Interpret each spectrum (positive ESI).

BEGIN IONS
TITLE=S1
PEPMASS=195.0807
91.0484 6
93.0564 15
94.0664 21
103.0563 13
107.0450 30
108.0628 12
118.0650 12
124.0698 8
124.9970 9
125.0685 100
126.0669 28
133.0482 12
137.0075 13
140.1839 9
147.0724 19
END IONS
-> Tentative formulas, best first: C6H15N2O3S+ (54% of fragment height). Observed at 503 s.

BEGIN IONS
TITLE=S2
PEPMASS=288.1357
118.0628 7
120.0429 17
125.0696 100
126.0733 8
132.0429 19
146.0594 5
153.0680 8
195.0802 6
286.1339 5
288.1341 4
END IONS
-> Best ion formula, uncertain: C15H18N3O3+. Observed at 504 s.
Assigned peaks: m/z 118.0628 C8H8N+ | m/z 120.0429 C7H6NO+ | m/z 125.0696 C6H9N2O+ | m/z 132.0429 C8H6NO+ | m/z 146.0594 C9H8NO+ | m/z 153.0680 C12H9+ | m/z 195.0802 C14H11O+ | m/z 288.1341 precursor

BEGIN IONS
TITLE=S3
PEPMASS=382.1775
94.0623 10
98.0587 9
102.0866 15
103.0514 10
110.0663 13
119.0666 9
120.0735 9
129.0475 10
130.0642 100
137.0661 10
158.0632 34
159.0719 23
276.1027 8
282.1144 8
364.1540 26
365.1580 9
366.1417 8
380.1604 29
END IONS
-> Best ion formula, uncertain: C21H24N3O4+. A better scan would help confirm this. Observed at 505 s.

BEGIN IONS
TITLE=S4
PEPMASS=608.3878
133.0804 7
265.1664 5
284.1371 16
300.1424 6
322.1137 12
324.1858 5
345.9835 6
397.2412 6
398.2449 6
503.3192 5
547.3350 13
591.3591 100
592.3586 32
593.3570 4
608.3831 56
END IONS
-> Likely HO-PEG13-OH, OCCOCCOCCOCCOCCOCCOCCOCCOCCOCCOCCOCCOCCO (C26H54O14, [M+NH4]+). A better scan would help confirm this. Observed at 515 s.
Assigned peaks: m/z 300.1424 C14H22NO6+ | m/z 322.1137 C12H20NO9+ | m/z 547.3350 C24H51O13+ | m/z 591.3591 C26H55O14+ | m/z 608.3831 precursor
Chance of each structure for C26H54O14 [M+NH4]+: 0.70 HO-PEG13-OH, OCCOCCOCCOCCOCCOCCOCCOCCOCCOCCOCCOCCOCCO | 0.30 not listed

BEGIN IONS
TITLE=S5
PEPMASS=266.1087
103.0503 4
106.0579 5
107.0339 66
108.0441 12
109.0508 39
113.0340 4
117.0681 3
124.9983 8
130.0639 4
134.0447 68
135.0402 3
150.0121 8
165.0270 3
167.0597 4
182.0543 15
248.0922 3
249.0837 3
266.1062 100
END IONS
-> Best ion formula, uncertain: C11H16N5OS+. Observed at 520 s.
Assigned peaks: m/z 107.0339 C4H3N4+ | m/z 108.0441 C6H6NO+ | m/z 109.0508 C4H5N4+ | m/z 130.0639 C9H8N+ | m/z 134.0447 C5H4N5+ | m/z 150.0121 C6H4N3S+ | m/z 266.1062 precursor
Chance of each structure for C11H15N5OS [M+H]+: 0.35 CSc1nc(NCC=C(C)CO)c2[nH]cnc2n1 | 0.04 CSc1nc(NC(O)C=C(C)C)c2[nH]cnc2n1 | 0.61 not listed

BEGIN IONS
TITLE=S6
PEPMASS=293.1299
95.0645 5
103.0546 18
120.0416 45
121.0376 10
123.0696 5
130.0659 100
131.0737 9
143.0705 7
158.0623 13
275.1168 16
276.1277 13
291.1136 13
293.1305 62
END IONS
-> Likely formula C18H16N2O2 ([M+H]+, ion C18H17N2O2+). Observed at 528 s.
Assigned peaks: m/z 103.0546 C8H7+ | m/z 121.0376 C6H5N2O+ | m/z 130.0659 C9H8N+ | m/z 275.1168 C18H15N2O+ | m/z 293.1305 precursor
Chance of each structure for C18H16N2O2 [M+H]+: 0.06 N-(4-acetylphenyl)-2-(1H-indol-3-yl)acetamide, CC(=O)c1ccc(NC(=O)Cc2c[nH]c3ccccc23)cc1 | 0.04 2-(3-formylindol-1-yl)-N-(4-methylphenyl)acetamide, Cc1ccc(NC(=O)Cn2cc(C=O)c3ccccc32)cc1 | 0.90 not listed

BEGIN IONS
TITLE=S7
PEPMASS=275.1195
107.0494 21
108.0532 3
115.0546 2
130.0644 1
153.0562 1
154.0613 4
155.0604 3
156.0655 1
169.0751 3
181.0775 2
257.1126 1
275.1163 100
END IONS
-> Best ion formula, uncertain: C18H15N2O+. Another ion of the same compound would help confirm this. Observed at 532 s.
Assigned peaks: m/z 107.0494 C7H7O+ | m/z 115.0546 C9H7+ | m/z 130.0644 C9H8N+ | m/z 155.0604 C10H7N2+ | m/z 169.0751 C11H9N2+ | m/z 275.1163 precursor

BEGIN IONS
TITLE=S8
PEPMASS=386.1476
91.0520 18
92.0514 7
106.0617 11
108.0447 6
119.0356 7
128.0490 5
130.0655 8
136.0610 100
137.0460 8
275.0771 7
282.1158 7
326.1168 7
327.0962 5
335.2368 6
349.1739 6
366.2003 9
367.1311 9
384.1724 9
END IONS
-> Likely formula C18H19N5O5 ([M+H]+, ion C18H20N5O5+). Likely class: Purine nucleosides. A better scan would help confirm this. Observed at 533 s.
Assigned peaks: m/z 91.0520 C7H7+ | m/z 108.0447 C6H6NO+ | m/z 119.0356 C5H3N4+ | m/z 128.0490 C9H6N+ | m/z 130.0655 C9H8N+ | m/z 137.0460 C5H5N4O+ | m/z 282.1158 C11H16N5O4+ | m/z 327.0962 C17H15N2O5+
Chance of each structure for C18H19N5O5 [M+H]+: 0.12 Cc1ccc(C(=O)OCC2OC(n3cnc4c(N)ncnc43)C(O)C2O)cc1 | 0.09 Nc1ncnc2c1ncn2C1OC(COC(=O)Cc2ccccc2)C(O)C1O | 0.79 not listed

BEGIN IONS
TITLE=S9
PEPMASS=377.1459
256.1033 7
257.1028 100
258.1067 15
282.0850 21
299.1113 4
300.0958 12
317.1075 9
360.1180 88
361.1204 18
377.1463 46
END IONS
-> Likely Riboflavin, Cc1cc2nc3c(=O)[nH]c(=O)nc-3n(CC(O)C(O)C(O)CO)c2cc1C (C17H20N4O6, [M+H]+). Observed at 544 s.
Assigned peaks: m/z 282.0850 C15H12N3O3+ | m/z 299.1113 C15H15N4O3+ | m/z 300.0958 C15H14N3O4+ | m/z 360.1180 C17H18N3O6+ | m/z 377.1463 precursor
Chance of each structure for C17H20N4O6 [M+H]+: 0.74 Riboflavin, Cc1cc2nc3c(=O)[nH]c(=O)nc-3n(CC(O)C(O)C(O)CO)c2cc1C | 0.05 Cc1cc(CC(O)C(O)C(O)CO)c2nc3[nH]c(=O)[nH]c(=O)c3nc2c1C | 0.21 not listed

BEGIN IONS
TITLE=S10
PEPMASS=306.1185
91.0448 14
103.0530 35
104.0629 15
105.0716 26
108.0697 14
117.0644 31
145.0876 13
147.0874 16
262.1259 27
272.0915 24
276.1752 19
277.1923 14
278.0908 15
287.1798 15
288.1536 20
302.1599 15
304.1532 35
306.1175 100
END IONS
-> Composition C16H17N3NaO2+; not identified further. Another ion of the same compound would help confirm this. Observed at 561 s.

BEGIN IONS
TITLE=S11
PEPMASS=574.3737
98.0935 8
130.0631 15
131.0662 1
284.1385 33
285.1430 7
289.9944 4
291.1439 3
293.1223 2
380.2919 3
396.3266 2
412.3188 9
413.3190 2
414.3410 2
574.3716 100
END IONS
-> Best ion formula, uncertain: C33H52NO7+. A better scan would help confirm this. Observed at 562 s.
Assigned peaks: m/z 130.0631 C9H8N+ | m/z 291.1439 C13H23O7+ | m/z 380.2919 C26H38NO+ | m/z 396.3266 C27H42NO+ | m/z 412.3188 C27H42NO2+ | m/z 413.3190 C31H41+ | m/z 574.3716 precursor
Chance of each structure for C33H53NO8 [M+H-H2O]+: 0.11 Edpetiline, CC1CCC2N(C1)CC1C3CC4C(CC(=O)C5CC(OC6OC(CO)C(O)C(O)C6O)CCC54C)C3CCC1C2(C)O | 0.89 not listed

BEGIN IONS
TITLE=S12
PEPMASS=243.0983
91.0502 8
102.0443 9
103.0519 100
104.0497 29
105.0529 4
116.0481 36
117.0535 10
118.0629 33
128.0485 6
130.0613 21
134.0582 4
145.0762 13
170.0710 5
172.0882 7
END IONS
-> Tentative formulas, best first: C10H15N2O5+ (82% of fragment height). Observed at 586 s.

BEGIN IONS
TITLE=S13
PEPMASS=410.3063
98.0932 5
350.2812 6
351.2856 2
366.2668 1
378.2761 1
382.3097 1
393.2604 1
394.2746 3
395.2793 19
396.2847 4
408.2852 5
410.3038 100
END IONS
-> Tentative formulas, best first: C27H40NO2+ (75% of fragment height). The first would be C27H39NO2 as [M+H]+. If C27H40NO2+: main product ions: 394.2746 C26H36NO2+, 382.3097 C26H40NO+, 378.2761 C26H36NO+, 350.2812 C25H36N+. Mass differences fit C2H4O2 to 350.2812. Observed at 626 s.

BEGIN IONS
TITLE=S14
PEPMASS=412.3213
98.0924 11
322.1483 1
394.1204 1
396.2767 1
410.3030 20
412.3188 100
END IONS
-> Composition C27H42NO2+; not identified further. Observed at 673 s.

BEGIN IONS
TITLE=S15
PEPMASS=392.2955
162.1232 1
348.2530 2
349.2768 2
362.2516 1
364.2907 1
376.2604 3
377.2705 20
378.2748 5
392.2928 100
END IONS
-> Best ion formula, uncertain: C27H38NO+. Another ion of the same compound would help confirm this. Observed at 676 s.
Assigned peaks: m/z 376.2604 C26H34NO+ | m/z 392.2928 precursor

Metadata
Source: Bacteria (unidentified marine isolate)
Acquired on: micrOTOF-Q II
Medium: A1 liquid medium
Extract: ethyl acetate
Method: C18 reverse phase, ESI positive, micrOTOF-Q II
Material: bacterial culture extract
Insecticidal activity class: C
Data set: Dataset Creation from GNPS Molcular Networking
